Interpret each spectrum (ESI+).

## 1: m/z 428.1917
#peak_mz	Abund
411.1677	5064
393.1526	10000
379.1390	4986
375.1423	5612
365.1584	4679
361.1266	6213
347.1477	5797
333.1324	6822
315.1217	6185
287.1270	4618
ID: C20H30NO9+; most likely C20H26O9 as [M+NH4]+. No structure assigned. Retention 5.9 min.

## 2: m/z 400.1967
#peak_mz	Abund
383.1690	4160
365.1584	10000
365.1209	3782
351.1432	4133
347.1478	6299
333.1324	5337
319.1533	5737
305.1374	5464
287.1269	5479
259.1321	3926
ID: C19H30NO8+; most likely C19H26O8 as [M+NH4]+. No structure assigned. Retention 6.0 min.

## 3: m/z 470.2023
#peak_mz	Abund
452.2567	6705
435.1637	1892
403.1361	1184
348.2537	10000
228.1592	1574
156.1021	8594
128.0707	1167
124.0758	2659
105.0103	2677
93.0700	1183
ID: The ion is C22H32NO10+. Retention 6.0 min.

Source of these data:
MS platform: Q Exactive
Preparation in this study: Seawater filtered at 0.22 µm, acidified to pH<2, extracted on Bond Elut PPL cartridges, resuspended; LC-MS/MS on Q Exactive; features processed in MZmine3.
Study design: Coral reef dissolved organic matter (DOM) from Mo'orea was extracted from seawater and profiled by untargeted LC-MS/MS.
Method: Q Exactive LC-MS/MS, PPL extract
Run type: standard
Project: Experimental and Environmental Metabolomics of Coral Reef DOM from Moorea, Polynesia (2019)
